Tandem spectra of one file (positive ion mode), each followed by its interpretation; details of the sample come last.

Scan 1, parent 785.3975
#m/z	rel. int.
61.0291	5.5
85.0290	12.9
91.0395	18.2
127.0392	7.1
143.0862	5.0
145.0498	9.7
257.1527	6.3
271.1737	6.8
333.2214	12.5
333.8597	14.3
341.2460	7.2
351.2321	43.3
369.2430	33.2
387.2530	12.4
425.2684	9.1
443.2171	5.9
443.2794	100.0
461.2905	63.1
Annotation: Best ion formula, uncertain: C39H61O16+. Likely class: Steroids and steroid derivatives. Elutes at 360 s.
Peak formulas, by exact mass: m/z 461.2905 C27H41O6+ | m/z 443.2794 C27H39O5+ | m/z 425.2684 C27H37O4+ | m/z 387.2530 C24H35O4+ | m/z 369.2430 C24H33O3+ | m/z 351.2321 C24H31O2+ | m/z 333.2214 C24H29O+ | m/z 257.1527 C17H21O2+ | m/z 145.0498 C6H9O4+ | m/z 143.0862 C11H11+ | m/z 127.0392 C6H7O3+ | m/z 91.0395 C3H7O3+ | m/z 85.0290 C4H5O2+ | m/z 61.0291 C2H5O2+

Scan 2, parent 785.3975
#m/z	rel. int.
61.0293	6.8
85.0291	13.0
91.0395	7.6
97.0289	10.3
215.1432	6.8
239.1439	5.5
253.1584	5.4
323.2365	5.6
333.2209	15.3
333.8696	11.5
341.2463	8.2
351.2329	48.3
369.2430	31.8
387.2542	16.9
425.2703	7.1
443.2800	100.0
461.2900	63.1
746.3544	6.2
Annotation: Best ion formula, uncertain: C39H61O16+. Likely class: Steroids and steroid derivatives. Elutes at 361 s.
Peak formulas, by exact mass: m/z 461.2900 C27H41O6+ | m/z 443.2800 C27H39O5+ | m/z 425.2703 C27H37O4+ | m/z 387.2542 C24H35O4+ | m/z 369.2430 C24H33O3+ | m/z 351.2329 C24H31O2+ | m/z 341.2463 C23H33O2+ | m/z 333.2209 C24H29O+ | m/z 323.2365 C23H31O+ | m/z 253.1584 C18H21O+ | m/z 239.1439 C17H19O+ | m/z 215.1432 C15H19O+ | m/z 97.0289 C5H5O2+ | m/z 91.0395 C3H7O3+ | m/z 85.0291 C4H5O2+ | m/z 61.0293 C2H5O2+

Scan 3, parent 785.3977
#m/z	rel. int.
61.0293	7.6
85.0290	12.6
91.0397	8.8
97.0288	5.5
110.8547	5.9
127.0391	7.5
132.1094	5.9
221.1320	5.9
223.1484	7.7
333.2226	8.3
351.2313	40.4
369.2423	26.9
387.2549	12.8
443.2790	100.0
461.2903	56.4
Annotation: Best ion formula, uncertain: C39H61O16+. Likely class: Steroids and steroid derivatives. Elutes at 363 s.
Peak formulas, by exact mass: m/z 461.2903 C27H41O6+ | m/z 443.2790 C27H39O5+ | m/z 387.2549 C24H35O4+ | m/z 369.2423 C24H33O3+ | m/z 351.2313 C24H31O2+ | m/z 333.2226 C24H29O+ | m/z 223.1484 C17H19+ | m/z 221.1320 C17H17+ | m/z 127.0391 C6H7O3+ | m/z 97.0288 C5H5O2+ | m/z 91.0397 C3H7O3+ | m/z 85.0290 C4H5O2+ | m/z 61.0293 C2H5O2+

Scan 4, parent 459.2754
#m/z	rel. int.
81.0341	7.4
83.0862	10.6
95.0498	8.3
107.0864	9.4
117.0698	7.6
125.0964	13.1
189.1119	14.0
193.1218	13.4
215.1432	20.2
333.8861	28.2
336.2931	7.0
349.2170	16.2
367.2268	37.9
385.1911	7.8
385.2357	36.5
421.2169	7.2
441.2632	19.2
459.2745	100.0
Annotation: Best ion formula, uncertain: C27H39O6+. Elutes at 375 s.
Peak formulas, by exact mass: m/z 459.2745 C27H39O6+ (precursor) | m/z 441.2632 C27H37O5+ | m/z 367.2268 C24H31O3+ | m/z 349.2170 C24H29O2+ | m/z 215.1432 C15H19O+ | m/z 193.1218 C12H17O2+ | m/z 189.1119 C9H17O4+ | m/z 125.0964 C8H13O+ | m/z 117.0698 C9H9+ | m/z 107.0864 C8H11+ | m/z 95.0498 C6H7O+ | m/z 83.0862 C6H11+ | m/z 81.0341 C5H5O+

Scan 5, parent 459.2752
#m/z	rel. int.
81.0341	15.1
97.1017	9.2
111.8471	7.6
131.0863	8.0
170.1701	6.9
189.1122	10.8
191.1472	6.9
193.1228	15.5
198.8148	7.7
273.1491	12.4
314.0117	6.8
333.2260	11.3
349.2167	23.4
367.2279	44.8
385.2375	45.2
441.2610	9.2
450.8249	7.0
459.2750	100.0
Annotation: Best ion formula, uncertain: C27H39O6+. Elutes at 381 s.
Peak formulas, by exact mass: m/z 459.2750 C27H39O6+ (precursor) | m/z 385.2375 C24H33O4+ | m/z 367.2279 C24H31O3+ | m/z 349.2167 C24H29O2+ | m/z 333.2260 C17H33O6+ | m/z 273.1491 C17H21O3+ | m/z 193.1228 C12H17O2+ | m/z 189.1122 C9H17O4+ | m/z 131.0863 C10H11+ | m/z 97.1017 C7H13+ | m/z 81.0341 C5H5O+

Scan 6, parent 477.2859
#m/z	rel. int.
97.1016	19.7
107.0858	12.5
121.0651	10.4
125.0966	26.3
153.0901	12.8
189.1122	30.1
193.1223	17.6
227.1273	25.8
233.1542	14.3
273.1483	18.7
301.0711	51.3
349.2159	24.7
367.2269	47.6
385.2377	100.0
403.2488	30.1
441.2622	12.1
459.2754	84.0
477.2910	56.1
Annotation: Losses from the precursor: H2O to 459.2754. Fragments with one fitting formula: 125.0966 C8H13O+, 121.0651 C8H9O+, 107.0858 C8H11+, 97.1016 C7H13+. No formula scored well. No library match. Elutes at 388 s.

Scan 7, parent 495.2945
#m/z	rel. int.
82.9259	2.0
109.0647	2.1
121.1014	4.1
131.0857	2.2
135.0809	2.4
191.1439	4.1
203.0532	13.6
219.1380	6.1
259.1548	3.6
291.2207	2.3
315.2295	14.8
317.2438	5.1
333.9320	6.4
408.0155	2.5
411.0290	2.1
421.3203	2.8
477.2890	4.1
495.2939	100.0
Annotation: Best ion formula, uncertain: C25H44NaO8+. A better scan would help confirm this. Elutes at 399 s.
Peak formulas, by exact mass: m/z 495.2939 C25H44NaO8+ (precursor) | m/z 317.2438 C19H34NaO2+ | m/z 315.2295 C19H32NaO2+ | m/z 259.1548 C13H23O5+ | m/z 219.1380 C14H19O2+ | m/z 203.0532 C6H12NaO6+ | m/z 191.1439 C13H19O+ | m/z 135.0809 C9H11O+ | m/z 131.0857 C10H11+ | m/z 121.1014 C9H13+ | m/z 109.0647 C7H9O+

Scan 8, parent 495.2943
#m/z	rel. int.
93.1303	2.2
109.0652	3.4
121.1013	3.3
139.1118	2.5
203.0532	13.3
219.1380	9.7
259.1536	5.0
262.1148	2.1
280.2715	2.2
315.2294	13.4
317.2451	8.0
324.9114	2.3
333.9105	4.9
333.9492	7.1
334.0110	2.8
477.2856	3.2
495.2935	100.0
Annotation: Best ion formula, uncertain: C25H44NaO8+. A better scan would help confirm this. Elutes at 399 s.
Peak formulas, by exact mass: m/z 495.2935 C25H44NaO8+ (precursor) | m/z 317.2451 C19H34NaO2+ | m/z 315.2294 C19H32NaO2+ | m/z 259.1536 C13H23O5+ | m/z 219.1380 C14H19O2+ | m/z 203.0532 C6H12NaO6+ | m/z 139.1118 C9H15O+ | m/z 121.1013 C9H13+ | m/z 109.0652 C7H9O+

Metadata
Organism: Hypericum kalmianum
MS platform: Orbitrap Fusion
Study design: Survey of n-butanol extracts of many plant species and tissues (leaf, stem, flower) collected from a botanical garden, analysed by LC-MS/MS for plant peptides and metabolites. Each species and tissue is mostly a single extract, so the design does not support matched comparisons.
Setting: botanical garden, adult live plants
Material: leaf
Title: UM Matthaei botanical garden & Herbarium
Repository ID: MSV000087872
